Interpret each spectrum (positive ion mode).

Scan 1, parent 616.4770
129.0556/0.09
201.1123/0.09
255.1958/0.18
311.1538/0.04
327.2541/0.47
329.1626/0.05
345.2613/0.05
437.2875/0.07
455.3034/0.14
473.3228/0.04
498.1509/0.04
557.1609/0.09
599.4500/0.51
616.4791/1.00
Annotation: Tentative composition C34H66NO8+. Retention 4.8 min.
Annotated peaks: 129.0556 C6H9O3+; 201.1123 C10H17O4+; 255.1958 C15H27O3+; 327.2541 C19H35O4+; 599.4500 C34H63O8+ (loss of NH3); 616.4791 precursor
Chance of each structure for C34H62O8 [M+NH4]+: CCCCCCCCCOC(=O)CCCCC(=O)OCCCCOC(=O)CCCCC(=O)OCCCCCCCCC (in silico): 7%; CC(C)CCCCCCOC(=O)CCCCC(=O)OCCCCOC(=O)CCCCC(=O)OCCCCCCC(C)C (in silico): 3%; none of these: 90%

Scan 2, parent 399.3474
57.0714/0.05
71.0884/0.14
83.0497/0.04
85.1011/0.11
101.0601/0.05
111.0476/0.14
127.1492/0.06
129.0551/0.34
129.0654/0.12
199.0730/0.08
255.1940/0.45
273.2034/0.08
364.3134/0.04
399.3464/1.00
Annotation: By mass alone: 127.1492 C9H19+, 85.1011 C6H13+. Formula: undetermined. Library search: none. Retention 4.9 min.

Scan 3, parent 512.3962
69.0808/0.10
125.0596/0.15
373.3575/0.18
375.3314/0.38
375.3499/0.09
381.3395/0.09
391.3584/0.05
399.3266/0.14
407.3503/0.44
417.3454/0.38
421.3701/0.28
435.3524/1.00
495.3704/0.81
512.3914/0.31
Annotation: Tentative composition C29H54NO6+. This scan alone may not settle the call. Retention 5.0 min.
Annotated peaks: 125.0596 C7H9O2+; 375.3499 C22H47O4+ (loss of C7H7NO2); 391.3584 C26H47O2+ (loss of C3H7NO4); 399.3266 C27H43O2+ (loss of C2H11NO4); 421.3701 C27H49O3+ (loss of C2H5NO3); 495.3704 C29H51O6+ (loss of NH3); 512.3914 precursor

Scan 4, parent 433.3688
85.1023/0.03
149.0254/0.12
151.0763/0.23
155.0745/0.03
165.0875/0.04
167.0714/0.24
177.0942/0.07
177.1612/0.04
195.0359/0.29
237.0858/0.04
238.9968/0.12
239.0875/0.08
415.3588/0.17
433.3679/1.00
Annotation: Tentative composition C28H49O3+. Retention 5.2 min.

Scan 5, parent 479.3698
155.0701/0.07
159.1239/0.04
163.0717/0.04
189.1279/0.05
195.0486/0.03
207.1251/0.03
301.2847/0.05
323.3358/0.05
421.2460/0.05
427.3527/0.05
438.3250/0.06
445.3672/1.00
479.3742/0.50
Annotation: Tentative composition C29H51O5+. This scan alone may not settle the call. Retention 5.3 min.

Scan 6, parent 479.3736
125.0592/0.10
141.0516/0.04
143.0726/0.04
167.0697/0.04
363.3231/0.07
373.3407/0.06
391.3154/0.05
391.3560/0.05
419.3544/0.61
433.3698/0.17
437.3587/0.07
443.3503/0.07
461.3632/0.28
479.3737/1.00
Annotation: Likely formula C29H50O5 ([M+H]+, ion C29H51O5+). Retention 5.5 min.
Annotated peaks: 125.0592 C7H9O2+; 167.0697 C9H11O3+; 391.3560 C26H47O2+ (loss of C3H4O3); 419.3544 C27H47O3+ (loss of C2H4O2); 433.3698 C28H49O3+ (loss of CH2O2); 443.3503 C29H47O3+ (loss of 2 H2O); 461.3632 C29H49O4+ (loss of H2O); 479.3737 precursor

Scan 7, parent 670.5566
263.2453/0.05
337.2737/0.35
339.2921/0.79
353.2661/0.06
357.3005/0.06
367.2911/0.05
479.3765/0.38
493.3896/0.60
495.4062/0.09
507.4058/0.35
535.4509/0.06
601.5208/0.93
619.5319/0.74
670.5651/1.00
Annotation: The ion is C39H76NO7+. Retention 6.2 min.

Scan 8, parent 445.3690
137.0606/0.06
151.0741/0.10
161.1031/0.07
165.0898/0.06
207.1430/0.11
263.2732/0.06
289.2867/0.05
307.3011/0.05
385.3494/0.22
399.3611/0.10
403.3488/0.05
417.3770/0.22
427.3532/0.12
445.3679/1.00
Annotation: The ion is C29H49O3+. This scan alone may not settle the call. Retention 7.0 min.

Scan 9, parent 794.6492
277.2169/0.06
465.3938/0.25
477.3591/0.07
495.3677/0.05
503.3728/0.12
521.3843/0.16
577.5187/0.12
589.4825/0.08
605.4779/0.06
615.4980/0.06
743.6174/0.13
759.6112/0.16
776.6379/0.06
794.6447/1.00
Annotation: Losses from the precursor: H2O to 776.6379, H2O + NH3 to 759.6112. Formula: undetermined. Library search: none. Retention 7.7 min.

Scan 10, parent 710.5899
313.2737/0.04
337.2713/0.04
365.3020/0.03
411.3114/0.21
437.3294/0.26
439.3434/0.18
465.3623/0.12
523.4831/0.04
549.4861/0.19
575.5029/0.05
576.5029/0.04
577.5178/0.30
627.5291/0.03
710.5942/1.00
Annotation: Tentative composition C42H80NO7+. Retention 7.8 min.
Annotated peaks: 313.2737 C19H37O3+; 411.3114 C24H43O5+; 437.3294 C26H45O5+; 439.3434 C26H47O5+; 549.4861 C35H65O4+ (loss of C7H15NO3); 575.5029 C37H67O4+ (loss of C5H13NO3); 576.5029 C36H66NO4+ (loss of C6H14O3); 577.5178 C37H69O4+ (loss of C5H11NO3); 710.5942 precursor

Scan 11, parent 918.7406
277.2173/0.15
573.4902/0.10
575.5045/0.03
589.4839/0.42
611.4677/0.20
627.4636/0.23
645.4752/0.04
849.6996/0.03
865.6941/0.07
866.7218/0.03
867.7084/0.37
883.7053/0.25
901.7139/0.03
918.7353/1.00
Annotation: Tentative composition C55H100NO9+. Retention 7.8 min.
Annotated peaks: 277.2173 C18H29O2+; 573.4902 C37H65O4+; 575.5045 C37H67O4+; 589.4839 C37H65O5+; 645.4752 C39H65O7+; 865.6941 C55H93O7+ (loss of 2 H2O + NH3); 883.7053 C55H95O8+ (loss of H2O + NH3); 901.7139 C55H97O9+ (loss of NH3); 918.7353 precursor

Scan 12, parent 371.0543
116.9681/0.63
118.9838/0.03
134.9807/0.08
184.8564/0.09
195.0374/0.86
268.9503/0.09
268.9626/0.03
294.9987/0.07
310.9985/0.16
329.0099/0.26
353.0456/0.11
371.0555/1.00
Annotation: Likely metal adduct ion. Retention 7.8 min.

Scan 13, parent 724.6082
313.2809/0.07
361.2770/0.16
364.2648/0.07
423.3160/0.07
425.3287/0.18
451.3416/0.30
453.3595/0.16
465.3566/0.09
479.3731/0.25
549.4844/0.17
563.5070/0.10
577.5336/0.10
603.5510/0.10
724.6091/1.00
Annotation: Tentative composition C43H82NO7+. Retention 7.9 min.
Annotated peaks: 364.2648 C25H34NO+; 425.3287 C25H45O5+; 451.3416 C27H47O5+; 453.3595 C27H49O5+; 465.3566 C28H49O5+; 479.3731 C29H51O5+; 563.5070 C36H67O4+ (loss of C7H15NO3); 577.5336 C41H69O+ (loss of C2H13NO6); 724.6091 precursor

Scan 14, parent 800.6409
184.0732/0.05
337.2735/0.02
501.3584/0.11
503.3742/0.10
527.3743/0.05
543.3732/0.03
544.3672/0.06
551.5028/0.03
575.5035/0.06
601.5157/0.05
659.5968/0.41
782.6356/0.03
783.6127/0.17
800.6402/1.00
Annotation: Tentative composition C47H87NNaO7+. Another ion of the same compound would help confirm this. Retention 8.0 min.
Annotated peaks: 184.0732 C10H11NNaO+; 501.3584 C29H50NaO5+; 527.3743 C31H52NaO5+; 601.5157 C37H70NaO4+ (loss of C10H17NO3); 783.6127 C47H84NaO7+ (loss of NH3); 800.6402 precursor

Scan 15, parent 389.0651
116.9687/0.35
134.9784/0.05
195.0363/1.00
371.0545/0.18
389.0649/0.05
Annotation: The ion at 195.0363 would be the monomer if this is a proton-bound dimer. Losses from the precursor: H2O to 371.0545. Formula: undetermined. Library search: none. Retention 8.1 min.

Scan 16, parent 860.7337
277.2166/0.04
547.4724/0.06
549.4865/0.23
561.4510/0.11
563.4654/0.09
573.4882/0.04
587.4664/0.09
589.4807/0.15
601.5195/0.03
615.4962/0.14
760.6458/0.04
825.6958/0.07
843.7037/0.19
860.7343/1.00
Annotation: Tentative composition C53H98NO7+. Retention 8.9 min.
Annotated peaks: 277.2166 C18H29O2+; 547.4724 C35H63O4+; 549.4865 C35H65O4+; 561.4510 C35H61O5+; 563.4654 C35H63O5+; 573.4882 C37H65O4+; 587.4664 C37H63O5+; 589.4807 C37H65O5+; 601.5195 C39H69O4+; 615.4962 C39H67O5+; 760.6458 C47H86NO6+ (loss of C6H12O); 825.6958 C53H93O6+ (loss of H2O + NH3); 860.7343 precursor

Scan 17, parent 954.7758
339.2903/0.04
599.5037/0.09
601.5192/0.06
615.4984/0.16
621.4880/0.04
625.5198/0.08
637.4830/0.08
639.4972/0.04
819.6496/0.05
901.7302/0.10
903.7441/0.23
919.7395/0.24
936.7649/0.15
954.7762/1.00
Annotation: Tentative composition C59H104NO8+. Retention 8.9 min.
Annotated peaks: 339.2903 C21H39O3+; 599.5037 C39H67O4+; 601.5192 C39H69O4+; 615.4984 C39H67O5+; 621.4880 C41H65O4+; 625.5198 C41H69O4+; 637.4830 C41H65O5+; 639.4972 C41H67O5+; 901.7302 C59H97O6+ (loss of 2 H2O + NH3); 919.7395 C59H99O7+ (loss of H2O + NH3); 936.7649 C59H102NO7+ (loss of H2O); 954.7762 precursor

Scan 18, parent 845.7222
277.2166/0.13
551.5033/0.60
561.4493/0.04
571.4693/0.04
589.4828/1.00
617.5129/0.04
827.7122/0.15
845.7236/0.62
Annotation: Tentative composition C53H97O7+. Retention 9.2 min.
Annotated peaks: 277.2166 C18H29O2+; 551.5033 C35H67O4+; 561.4493 C35H61O5+; 589.4828 C37H65O5+; 617.5129 C39H69O5+; 827.7122 C53H95O6+ (loss of H2O); 845.7236 precursor

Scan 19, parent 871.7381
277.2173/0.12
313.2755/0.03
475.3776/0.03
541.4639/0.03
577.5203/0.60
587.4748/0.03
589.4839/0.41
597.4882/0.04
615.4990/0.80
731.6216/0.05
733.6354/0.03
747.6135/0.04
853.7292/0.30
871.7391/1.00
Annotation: Tentative composition C55H99O7+. Retention 9.3 min.
Annotated peaks: 277.2173 C18H29O2+; 577.5203 C37H69O4+; 589.4839 C37H65O5+; 597.4882 C39H65O4+; 615.4990 C39H67O5+; 731.6216 C46H83O6+ (loss of C9H16O); 747.6135 C46H83O7+ (loss of C9H16); 853.7292 C55H97O6+ (loss of H2O); 871.7391 precursor

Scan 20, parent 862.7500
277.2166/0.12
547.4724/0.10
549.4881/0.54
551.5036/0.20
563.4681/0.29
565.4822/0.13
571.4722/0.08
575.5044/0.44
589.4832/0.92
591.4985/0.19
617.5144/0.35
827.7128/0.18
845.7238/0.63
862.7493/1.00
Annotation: Likely formula C53H96O7 ([M+NH4]+, ion C53H100NO7+). Likely class: Glycerolipids. Retention 9.4 min.
Annotated peaks: 277.2166 C18H29O2+; 547.4724 C35H63O4+; 549.4881 C35H65O4+; 551.5036 C35H67O4+; 563.4681 C35H63O5+; 565.4822 C35H65O5+; 575.5044 C37H67O4+; 589.4832 C37H65O5+; 591.4985 C37H67O5+; 617.5144 C39H69O5+; 827.7128 C53H95O6+ (loss of H2O + NH3); 845.7238 C53H97O7+ (loss of NH3); 862.7493 precursor

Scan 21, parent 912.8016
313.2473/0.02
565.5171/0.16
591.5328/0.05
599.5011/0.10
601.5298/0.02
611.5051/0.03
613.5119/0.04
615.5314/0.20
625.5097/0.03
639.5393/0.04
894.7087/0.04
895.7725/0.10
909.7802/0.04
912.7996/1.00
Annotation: The ion is C58H106NO6+. Likely class: Glycerolipids. Retention 10.6 min.
Annotated peaks: 565.5171 C36H69O4+; 591.5328 C38H71O4+; 599.5011 C39H67O4+; 611.5051 C40H67O4+; 613.5119 C39H67NO4+•; 625.5097 C40H67NO4+•; 639.5393 C42H71O4+; 895.7725 C58H103O6+ (loss of NH3); 912.7996 precursor

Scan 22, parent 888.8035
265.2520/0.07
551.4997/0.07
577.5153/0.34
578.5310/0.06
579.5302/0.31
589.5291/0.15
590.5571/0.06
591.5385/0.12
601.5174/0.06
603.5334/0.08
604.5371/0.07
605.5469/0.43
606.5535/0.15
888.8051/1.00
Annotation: The ion is C56H106NO6+. This scan alone may not settle the call. Retention 10.8 min.

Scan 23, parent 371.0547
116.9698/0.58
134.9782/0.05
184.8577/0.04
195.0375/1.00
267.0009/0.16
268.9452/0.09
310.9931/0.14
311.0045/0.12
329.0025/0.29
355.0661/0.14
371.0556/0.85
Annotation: Likely metal adduct ion. Retention 10.8 min.

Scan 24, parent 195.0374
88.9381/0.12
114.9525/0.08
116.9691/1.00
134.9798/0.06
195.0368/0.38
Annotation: Likely inorganic or metal-containing ion. Retention 10.9 min.

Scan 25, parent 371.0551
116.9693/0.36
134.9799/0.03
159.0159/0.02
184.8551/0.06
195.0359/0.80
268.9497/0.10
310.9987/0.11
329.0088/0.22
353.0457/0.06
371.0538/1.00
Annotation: Likely metal adduct ion. Retention 11.2 min.

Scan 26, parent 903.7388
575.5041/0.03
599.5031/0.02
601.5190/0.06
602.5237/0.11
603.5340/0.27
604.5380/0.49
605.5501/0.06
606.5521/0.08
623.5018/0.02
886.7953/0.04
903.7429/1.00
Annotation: Tentative composition C57H100NaO6+. Retention 11.5 min.

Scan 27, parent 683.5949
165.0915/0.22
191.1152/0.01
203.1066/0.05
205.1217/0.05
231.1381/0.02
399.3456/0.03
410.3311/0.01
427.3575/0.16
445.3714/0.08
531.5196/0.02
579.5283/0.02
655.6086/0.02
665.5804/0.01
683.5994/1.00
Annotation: Tentative composition C45H79O4+. Retention 11.8 min.
Annotated peaks: 165.0915 C10H13O2+; 203.1066 C13H15O2+; 205.1217 C13H17O2+; 231.1381 C15H19O2+; 399.3456 C24H47O4+; 427.3575 C29H47O2+; 445.3714 C29H49O3+; 655.6086 C44H79O3+ (loss of CO); 683.5994 precursor

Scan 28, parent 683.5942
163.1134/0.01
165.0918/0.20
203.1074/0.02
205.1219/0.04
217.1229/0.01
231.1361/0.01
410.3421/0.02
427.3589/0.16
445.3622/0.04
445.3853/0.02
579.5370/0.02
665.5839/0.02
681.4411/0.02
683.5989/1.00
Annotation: Tentative composition C45H79O4+. Retention 12.2 min.
Annotated peaks: 165.0918 C10H13O2+; 203.1074 C13H15O2+; 205.1219 C13H17O2+; 217.1229 C14H17O2+; 427.3589 C29H47O2+; 579.5370 C37H71O4+ (loss of C8H8); 683.5989 precursor

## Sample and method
Species named by the depositors: Homo sapiens/Rattus norvegicus
Study design: Plasma from obese breast cancer survivors in a clinical weight loss study (low carbohydrate or low fat diet) was profiled by LC-MS, alongside rat plasma and mammary fat pad tissue from a parallel weight loss model.
Method: QTOF positive mode
Dataset: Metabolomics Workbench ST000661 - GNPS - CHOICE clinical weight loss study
